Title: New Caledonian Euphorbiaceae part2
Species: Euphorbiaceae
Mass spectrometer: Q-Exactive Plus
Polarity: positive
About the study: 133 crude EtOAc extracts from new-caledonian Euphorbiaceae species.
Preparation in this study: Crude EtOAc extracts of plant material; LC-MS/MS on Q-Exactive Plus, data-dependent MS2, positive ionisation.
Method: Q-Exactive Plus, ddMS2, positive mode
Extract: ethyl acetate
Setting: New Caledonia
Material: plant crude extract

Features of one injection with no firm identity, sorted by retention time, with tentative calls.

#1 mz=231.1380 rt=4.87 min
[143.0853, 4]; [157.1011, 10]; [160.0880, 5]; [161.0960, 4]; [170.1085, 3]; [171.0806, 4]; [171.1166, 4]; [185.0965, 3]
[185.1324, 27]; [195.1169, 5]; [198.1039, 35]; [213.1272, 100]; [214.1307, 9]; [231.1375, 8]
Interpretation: Low-mass fragments fit 157.1011 C12H13+.

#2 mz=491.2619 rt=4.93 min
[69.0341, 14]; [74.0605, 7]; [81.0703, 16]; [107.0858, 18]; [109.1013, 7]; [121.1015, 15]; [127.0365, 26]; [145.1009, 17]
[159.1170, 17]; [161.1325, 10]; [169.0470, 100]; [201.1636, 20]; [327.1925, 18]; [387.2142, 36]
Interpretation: Low-mass fragments fit 161.1325 C12H17+, 159.1170 C12H15+, 109.1013 C8H13+, 107.0858 C8H11+, 81.0703 C6H9+, 74.0605 C3H8NO+, 69.0341 C4H5O+.

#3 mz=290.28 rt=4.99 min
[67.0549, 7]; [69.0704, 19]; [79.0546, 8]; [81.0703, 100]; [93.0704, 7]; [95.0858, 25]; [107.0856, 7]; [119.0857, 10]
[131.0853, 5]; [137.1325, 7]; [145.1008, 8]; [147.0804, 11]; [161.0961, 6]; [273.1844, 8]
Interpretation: Low-mass fragments fit 81.0703 C6H9+, 79.0546 C6H7+, 69.0704 C5H9+, 67.0549 C5H7+.

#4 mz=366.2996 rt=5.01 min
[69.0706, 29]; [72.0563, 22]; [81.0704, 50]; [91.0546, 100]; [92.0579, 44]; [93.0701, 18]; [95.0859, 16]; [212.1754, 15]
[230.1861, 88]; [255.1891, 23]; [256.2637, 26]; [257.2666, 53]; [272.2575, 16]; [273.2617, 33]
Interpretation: Low-mass fragments fit 95.0859 C7H11+, 93.0701 C7H9+, 91.0546 C7H7+, 81.0704 C6H9+, 69.0706 C5H9+.

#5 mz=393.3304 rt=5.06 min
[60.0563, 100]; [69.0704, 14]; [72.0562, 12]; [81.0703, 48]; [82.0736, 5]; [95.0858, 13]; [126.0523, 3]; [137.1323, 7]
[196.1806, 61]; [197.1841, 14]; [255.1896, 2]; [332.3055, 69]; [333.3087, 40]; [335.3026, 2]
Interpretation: Low-mass fragments fit 137.1323 C10H17+, 95.0858 C7H11+, 81.0703 C6H9+, 72.0562 C2H6N3+, 69.0704 C5H9+.

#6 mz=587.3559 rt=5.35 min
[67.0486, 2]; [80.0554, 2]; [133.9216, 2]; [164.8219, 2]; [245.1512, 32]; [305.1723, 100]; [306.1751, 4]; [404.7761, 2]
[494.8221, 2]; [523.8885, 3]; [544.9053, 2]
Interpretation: No confident match or formula.

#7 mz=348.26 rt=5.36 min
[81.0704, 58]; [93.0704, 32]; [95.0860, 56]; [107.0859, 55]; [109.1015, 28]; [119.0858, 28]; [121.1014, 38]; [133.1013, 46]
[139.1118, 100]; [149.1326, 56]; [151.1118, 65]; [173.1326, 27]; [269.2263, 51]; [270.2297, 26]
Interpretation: The ion is C22H35O3+. The selected precursor is its M+1 isotope peak.

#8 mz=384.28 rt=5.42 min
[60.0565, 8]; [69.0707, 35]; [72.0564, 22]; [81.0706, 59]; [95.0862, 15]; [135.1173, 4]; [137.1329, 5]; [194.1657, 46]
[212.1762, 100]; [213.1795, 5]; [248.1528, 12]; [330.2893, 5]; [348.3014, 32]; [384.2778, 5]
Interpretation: Low-mass fragments fit 95.0862 C7H11+, 81.0706 C6H9+.

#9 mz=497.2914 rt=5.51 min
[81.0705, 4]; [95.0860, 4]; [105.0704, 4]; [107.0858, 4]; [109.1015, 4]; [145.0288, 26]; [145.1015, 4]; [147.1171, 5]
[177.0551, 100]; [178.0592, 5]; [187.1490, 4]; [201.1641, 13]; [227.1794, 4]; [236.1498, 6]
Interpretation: Unknown.

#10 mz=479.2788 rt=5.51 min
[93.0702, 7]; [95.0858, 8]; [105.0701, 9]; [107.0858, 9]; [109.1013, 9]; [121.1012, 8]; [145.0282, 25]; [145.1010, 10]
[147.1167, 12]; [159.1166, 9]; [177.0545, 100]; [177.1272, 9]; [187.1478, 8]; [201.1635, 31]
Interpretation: Low-mass fragments fit 159.1166 C12H15+, 147.1167 C11H15+, 145.1010 C11H13+, 109.1013 C8H13+, 107.0858 C8H11+, 105.0701 C8H9+, 95.0858 C7H11+, 93.0702 C7H9+.

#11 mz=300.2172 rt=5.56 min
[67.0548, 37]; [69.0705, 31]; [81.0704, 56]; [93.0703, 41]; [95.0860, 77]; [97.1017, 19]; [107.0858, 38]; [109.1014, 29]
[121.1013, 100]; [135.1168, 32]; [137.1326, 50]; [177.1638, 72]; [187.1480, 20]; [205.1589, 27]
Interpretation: Low-mass fragments fit 137.1326 C10H17+, 109.1014 C8H13+, 107.0858 C8H11+, 97.1017 C7H13+, 95.0860 C7H11+, 93.0703 C7H9+, 81.0704 C6H9+, 69.0705 C5H9+, 67.0548 C5H7+.

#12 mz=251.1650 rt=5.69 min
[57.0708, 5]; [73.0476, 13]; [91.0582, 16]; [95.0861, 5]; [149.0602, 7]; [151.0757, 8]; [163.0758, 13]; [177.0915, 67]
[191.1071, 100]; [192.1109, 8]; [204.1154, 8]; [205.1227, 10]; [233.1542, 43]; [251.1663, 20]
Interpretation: No confident match or formula.

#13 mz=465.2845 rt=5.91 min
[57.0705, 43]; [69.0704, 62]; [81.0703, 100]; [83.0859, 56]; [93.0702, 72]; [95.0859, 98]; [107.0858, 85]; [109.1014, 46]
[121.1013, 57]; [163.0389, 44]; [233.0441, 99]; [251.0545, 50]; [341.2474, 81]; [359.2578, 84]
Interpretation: Low-mass fragments fit 109.1014 C8H13+, 107.0858 C8H11+, 95.0859 C7H11+, 93.0702 C7H9+, 83.0859 C6H11+, 81.0703 C6H9+, 69.0704 C5H9+, 57.0705 C4H9+.

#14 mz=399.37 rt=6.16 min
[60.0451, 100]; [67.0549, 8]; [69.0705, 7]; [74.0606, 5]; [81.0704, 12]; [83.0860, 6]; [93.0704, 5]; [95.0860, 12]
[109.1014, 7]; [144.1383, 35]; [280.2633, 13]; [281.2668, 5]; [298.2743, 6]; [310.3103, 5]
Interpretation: Low-mass fragments fit 144.1383 C8H18NO+, 109.1014 C8H13+, 95.0860 C7H11+, 93.0704 C7H9+, 83.0860 C6H11+, 81.0704 C6H9+, 74.0606 C3H8NO+, 69.0705 C5H9+, 67.0549 C5H7+, 60.0451 C2H6NO+.

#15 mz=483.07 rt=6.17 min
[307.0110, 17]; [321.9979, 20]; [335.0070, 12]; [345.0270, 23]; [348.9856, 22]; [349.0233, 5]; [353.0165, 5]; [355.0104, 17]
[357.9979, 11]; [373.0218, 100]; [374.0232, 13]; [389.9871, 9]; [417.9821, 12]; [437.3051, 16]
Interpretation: Likely iron adduct ion: FeC18H23N2O10+.

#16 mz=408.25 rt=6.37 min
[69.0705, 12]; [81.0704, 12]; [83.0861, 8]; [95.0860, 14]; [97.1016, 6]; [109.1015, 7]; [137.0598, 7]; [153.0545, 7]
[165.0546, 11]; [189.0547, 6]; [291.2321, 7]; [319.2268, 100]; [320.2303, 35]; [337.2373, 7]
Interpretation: Low-mass fragments fit 153.0545 C8H9O3+, 109.1015 C8H13+, 97.1016 C7H13+, 95.0860 C7H11+, 83.0861 C6H11+, 81.0704 C6H9+, 69.0705 C5H9+.

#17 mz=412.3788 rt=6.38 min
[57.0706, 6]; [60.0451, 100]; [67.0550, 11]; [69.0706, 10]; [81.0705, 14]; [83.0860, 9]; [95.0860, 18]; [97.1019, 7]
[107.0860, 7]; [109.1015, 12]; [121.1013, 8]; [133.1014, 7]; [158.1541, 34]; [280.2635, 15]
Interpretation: Low-mass fragments fit 158.1541 C9H20NO+, 133.1014 C10H13+, 109.1015 C8H13+, 107.0860 C8H11+, 97.1019 C7H13+, 95.0860 C7H11+, 83.0860 C6H11+, 81.0705 C6H9+, 67.0550 C5H7+.

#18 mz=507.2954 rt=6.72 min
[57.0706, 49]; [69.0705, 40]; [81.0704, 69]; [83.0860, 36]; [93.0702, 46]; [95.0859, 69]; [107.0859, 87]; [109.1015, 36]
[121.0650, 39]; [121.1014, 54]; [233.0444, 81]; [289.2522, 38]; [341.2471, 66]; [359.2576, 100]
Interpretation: Low-mass fragments fit 121.0650 C8H9O+, 109.1015 C8H13+, 107.0859 C8H11+, 95.0859 C7H11+, 93.0702 C7H9+, 83.0860 C6H11+, 81.0704 C6H9+, 69.0705 C5H9+.

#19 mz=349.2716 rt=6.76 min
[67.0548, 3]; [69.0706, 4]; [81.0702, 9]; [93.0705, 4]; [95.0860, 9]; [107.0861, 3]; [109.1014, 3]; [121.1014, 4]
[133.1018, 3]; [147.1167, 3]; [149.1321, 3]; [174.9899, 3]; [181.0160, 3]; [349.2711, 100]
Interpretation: Low-mass fragments fit 147.1167 C11H15+, 133.1018 C10H13+, 109.1014 C8H13+, 107.0861 C8H11+, 95.0860 C7H11+, 93.0705 C7H9+, 81.0702 C6H9+, 69.0706 C5H9+, 67.0548 C5H7+.

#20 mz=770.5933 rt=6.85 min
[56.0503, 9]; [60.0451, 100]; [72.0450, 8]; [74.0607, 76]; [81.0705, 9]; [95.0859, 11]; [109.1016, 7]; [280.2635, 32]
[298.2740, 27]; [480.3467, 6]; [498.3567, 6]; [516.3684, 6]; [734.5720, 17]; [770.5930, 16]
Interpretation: Low-mass fragments fit 109.1016 C8H13+, 95.0859 C7H11+, 81.0705 C6H9+, 74.0607 C3H8NO+, 72.0450 C3H6NO+.

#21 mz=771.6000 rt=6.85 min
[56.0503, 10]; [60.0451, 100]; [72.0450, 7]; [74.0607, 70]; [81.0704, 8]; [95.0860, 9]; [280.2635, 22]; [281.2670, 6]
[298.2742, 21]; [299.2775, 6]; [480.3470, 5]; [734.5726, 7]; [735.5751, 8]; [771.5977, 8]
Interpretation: Low-mass fragments fit 95.0860 C7H11+, 81.0704 C6H9+, 74.0607 C3H8NO+, 72.0450 C3H6NO+.

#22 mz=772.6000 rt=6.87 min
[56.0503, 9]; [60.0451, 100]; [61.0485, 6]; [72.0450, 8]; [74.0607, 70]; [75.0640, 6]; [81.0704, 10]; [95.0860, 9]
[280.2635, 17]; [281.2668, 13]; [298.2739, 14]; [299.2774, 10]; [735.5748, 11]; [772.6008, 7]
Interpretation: Low-mass fragments fit 95.0860 C7H11+, 81.0704 C6H9+, 74.0607 C3H8NO+, 72.0450 C3H6NO+.

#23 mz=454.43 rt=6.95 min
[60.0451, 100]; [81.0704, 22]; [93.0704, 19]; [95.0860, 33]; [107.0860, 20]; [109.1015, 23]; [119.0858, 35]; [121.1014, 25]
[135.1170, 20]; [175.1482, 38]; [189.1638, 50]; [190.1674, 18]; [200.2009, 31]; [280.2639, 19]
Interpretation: Low-mass fragments fit 119.0858 C9H11+, 109.1015 C8H13+, 107.0860 C8H11+, 95.0860 C7H11+, 93.0704 C7H9+, 81.0704 C6H9+.

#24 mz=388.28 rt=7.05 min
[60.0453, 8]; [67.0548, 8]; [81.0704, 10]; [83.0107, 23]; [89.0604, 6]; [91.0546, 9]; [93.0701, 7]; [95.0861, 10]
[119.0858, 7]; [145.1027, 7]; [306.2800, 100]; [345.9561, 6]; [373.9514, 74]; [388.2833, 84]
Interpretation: Low-mass fragments fit 119.0858 C9H11+, 95.0861 C7H11+, 93.0701 C7H9+, 91.0546 C7H7+, 89.0604 C4H9O2+, 81.0704 C6H9+, 67.0548 C5H7+.

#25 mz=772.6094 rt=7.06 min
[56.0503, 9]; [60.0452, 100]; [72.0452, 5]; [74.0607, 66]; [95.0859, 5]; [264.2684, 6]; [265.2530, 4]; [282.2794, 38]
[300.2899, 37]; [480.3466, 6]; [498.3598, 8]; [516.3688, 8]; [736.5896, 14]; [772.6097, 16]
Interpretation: Low-mass fragments fit 74.0607 C3H8NO+.

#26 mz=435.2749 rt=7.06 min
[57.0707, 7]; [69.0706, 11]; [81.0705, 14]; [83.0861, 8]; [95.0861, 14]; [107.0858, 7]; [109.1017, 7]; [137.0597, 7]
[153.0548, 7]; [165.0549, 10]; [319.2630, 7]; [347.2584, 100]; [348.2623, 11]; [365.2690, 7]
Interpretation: Low-mass fragments fit 153.0548 C8H9O3+, 109.1017 C8H13+, 107.0858 C8H11+, 95.0861 C7H11+, 83.0861 C6H11+, 81.0705 C6H9+, 69.0706 C5H9+.

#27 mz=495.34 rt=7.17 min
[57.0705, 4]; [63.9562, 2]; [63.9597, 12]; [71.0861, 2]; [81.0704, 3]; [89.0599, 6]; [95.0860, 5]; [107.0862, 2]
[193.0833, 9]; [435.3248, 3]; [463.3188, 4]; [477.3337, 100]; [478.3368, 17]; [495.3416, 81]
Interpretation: Low-mass fragments fit 95.0860 C7H11+, 89.0599 C4H9O2+.

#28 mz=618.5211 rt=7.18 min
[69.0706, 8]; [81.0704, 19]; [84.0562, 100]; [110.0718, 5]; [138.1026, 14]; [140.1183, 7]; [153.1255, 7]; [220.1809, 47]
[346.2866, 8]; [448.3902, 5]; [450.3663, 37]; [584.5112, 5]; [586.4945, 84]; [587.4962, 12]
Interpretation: Low-mass fragments fit 140.1183 C7H14N3+, 138.1026 C7H12N3+, 84.0562 C3H6N3+, 81.0704 C6H9+, 69.0706 C5H9+.

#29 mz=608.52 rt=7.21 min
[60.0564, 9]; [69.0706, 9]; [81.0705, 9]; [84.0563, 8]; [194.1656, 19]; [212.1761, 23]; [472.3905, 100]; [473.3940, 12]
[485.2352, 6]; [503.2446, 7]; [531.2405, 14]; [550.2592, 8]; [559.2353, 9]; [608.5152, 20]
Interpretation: Low-mass fragments fit 81.0705 C6H9+, 69.0706 C5H9+.
